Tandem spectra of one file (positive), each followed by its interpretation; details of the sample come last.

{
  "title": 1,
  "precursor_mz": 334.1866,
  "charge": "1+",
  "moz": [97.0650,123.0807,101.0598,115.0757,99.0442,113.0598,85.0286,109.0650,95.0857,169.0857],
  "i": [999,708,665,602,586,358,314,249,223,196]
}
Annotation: Ion C15H28NO7+, likely [M+NH4]+ of C15H24O7; structure open. (p = 0.90). RT = 3.2 min.
Peak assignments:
  m/z 85.0286 C4H5O2+
  m/z 95.0857 C7H11+
  m/z 97.0650 C6H9O+
  m/z 99.0442 C5H7O2+
  m/z 101.0598 C5H9O2+
  m/z 109.0650 C7H9O+
  m/z 113.0598 C6H9O2+
  m/z 115.0757 C6H11O2+
  m/z 169.0857 C9H13O3+

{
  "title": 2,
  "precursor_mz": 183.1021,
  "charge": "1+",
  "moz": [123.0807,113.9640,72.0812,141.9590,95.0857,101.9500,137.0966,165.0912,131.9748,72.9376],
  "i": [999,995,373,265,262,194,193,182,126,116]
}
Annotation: Ion C10H15O3+, likely [M+H]+ of C10H14O3; structure open. Much of the strong signal is not assigned to this ion. RT = 3.2 min

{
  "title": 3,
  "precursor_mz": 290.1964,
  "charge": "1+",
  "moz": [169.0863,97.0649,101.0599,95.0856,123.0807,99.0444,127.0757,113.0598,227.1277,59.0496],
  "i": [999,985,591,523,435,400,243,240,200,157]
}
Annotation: Ion C14H28NO5+, likely [M+NH4]+ of C14H24O5; structure open. (p = 0.88). RT = 3.3 min.
Peak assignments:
  m/z 59.0496 C3H7O+
  m/z 95.0856 C7H11+
  m/z 97.0649 C6H9O+
  m/z 99.0444 C5H7O2+
  m/z 101.0599 C5H9O2+
  m/z 113.0598 C6H9O2+
  m/z 127.0757 C7H11O2+
  m/z 227.1277 C12H19O4+ (loss of C2H9NO)

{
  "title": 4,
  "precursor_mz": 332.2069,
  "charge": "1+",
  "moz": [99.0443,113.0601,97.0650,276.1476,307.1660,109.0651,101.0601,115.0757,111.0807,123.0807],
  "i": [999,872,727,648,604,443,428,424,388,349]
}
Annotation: Ion C16H30NO6+, likely [M+NH4]+ of C16H26O6; structure open. (p = 0.85). RT = 3.3 min.
Peak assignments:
  m/z 97.0650 C6H9O+
  m/z 99.0443 C5H7O2+
  m/z 101.0601 C5H9O2+
  m/z 109.0651 C7H9O+
  m/z 111.0807 C7H11O+
  m/z 113.0601 C6H9O2+
  m/z 115.0757 C6H11O2+

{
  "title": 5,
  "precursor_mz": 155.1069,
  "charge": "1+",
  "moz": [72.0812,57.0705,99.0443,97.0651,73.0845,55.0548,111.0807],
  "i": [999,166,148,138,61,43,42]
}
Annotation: Ion C9H15O2+, likely [M+H]+ of C9H14O2; structure open. Much of the strong signal is not assigned to this ion. RT = 3.2 min

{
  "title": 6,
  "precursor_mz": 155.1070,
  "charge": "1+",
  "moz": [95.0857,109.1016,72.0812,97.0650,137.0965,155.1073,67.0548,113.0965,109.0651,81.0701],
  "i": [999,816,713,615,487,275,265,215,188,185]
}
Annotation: Ion C9H15O2+, likely [M+H]+ of C9H14O2; structure open. (p = 0.86). RT = 3.2 min.
Peak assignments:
  m/z 67.0548 C5H7+ (loss of C4H8O2)
  m/z 81.0701 C6H9+ (loss of C3H6O2)
  m/z 95.0857 C7H11+ (loss of C2H4O2)
  m/z 97.0650 C6H9O+ (loss of C3H6O)
  m/z 109.0651 C7H9O+ (loss of C2H6O)
  m/z 109.1016 C8H13+ (loss of CH2O2)
  m/z 113.0965 C7H13O+ (loss of C2H2O)
  m/z 137.0965 C9H13O+ (loss of H2O)
  m/z 155.1073 C9H15O2+ precursor

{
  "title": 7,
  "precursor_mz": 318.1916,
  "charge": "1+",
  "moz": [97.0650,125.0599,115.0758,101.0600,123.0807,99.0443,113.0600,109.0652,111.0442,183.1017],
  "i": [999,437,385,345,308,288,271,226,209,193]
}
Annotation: Ion C15H28NO6+, likely [M+NH4]+ of C15H24O6; structure open. (p = 0.80). RT = 3.2 min.
Peak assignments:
  m/z 97.0650 C6H9O+
  m/z 99.0443 C5H7O2+
  m/z 101.0600 C5H9O2+
  m/z 109.0652 C7H9O+
  m/z 111.0442 C6H7O2+
  m/z 113.0600 C6H9O2+
  m/z 115.0758 C6H11O2+
  m/z 125.0599 C7H9O2+
  m/z 183.1017 C10H15O3+

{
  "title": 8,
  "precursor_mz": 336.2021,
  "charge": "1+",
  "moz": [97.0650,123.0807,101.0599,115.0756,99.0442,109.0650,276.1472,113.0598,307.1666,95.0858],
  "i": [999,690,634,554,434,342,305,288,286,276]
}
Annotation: Ion C15H30NO7+, likely [M+NH4]+ of C15H26O7; structure open. (p = 0.86). RT = 3.3 min.
Peak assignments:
  m/z 95.0858 C7H11+
  m/z 97.0650 C6H9O+
  m/z 99.0442 C5H7O2+
  m/z 101.0599 C5H9O2+
  m/z 109.0650 C7H9O+
  m/z 113.0598 C6H9O2+
  m/z 115.0756 C6H11O2+

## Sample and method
Organism: Homo sapiens
MS platform: Q Exactive
Sample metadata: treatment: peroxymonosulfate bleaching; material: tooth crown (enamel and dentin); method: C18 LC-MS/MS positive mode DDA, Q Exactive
Title: phase 3 300 human teeth samples
Keywords: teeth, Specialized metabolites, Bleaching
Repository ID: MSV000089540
